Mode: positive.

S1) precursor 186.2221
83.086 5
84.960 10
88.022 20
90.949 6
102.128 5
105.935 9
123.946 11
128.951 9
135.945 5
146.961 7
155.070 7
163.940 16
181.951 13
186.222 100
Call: Tentative composition C12H28N+. Possibly formed in the source. It comes off at 281 s.

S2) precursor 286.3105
83.087 7 C6H11+
84.961 2
107.109 2
128.145 13 C8H18N+ loss of C10H22O
186.224 9 C12H28N+ loss of C6H12O
226.897 3
240.913 3
241.074 2
242.215 11
263.908 3
286.310 100 precursor
Call: Tentative composition C18H40NO+. This scan alone may not settle the call. It comes off at 282 s.

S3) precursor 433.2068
83.050 7 C5H7O+
111.044 15 C6H7O2+
127.075 5 C7H11O2+
129.055 5 C6H9O3+
155.070 100 C8H11O3+
156.074 11
173.081 22 C8H13O4+
217.107 15 C10H17O5+
389.180 7 C18H29O9+ loss of C2H4O
433.206 30 precursor
Call: [M+H]+ of C20H32O10; best candidate, uncertain: 1,4,7,14,17,20-hexaoxacyclohexacosane-8,13,21,26-tetrone, O=C1CCCCC(=O)OCCOCCOC(=O)CCCCC(=O)OCCOCCO1. Likely class: Carboxylic acids and derivatives. It comes off at 282 s.
Candidates for C20H32O10 [M+H]+, with the chance of each: 1,4,7,14,17,20-hexaoxacyclohexacosane-8,13,21,26-tetrone, O=C1CCCCC(=O)OCCOCCOC(=O)CCCCC(=O)OCCOCCO1 (0.67); other (0.33)

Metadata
Organism or sample type: Homo sapiens
Mass spectrometer: Q Exactive
Preparation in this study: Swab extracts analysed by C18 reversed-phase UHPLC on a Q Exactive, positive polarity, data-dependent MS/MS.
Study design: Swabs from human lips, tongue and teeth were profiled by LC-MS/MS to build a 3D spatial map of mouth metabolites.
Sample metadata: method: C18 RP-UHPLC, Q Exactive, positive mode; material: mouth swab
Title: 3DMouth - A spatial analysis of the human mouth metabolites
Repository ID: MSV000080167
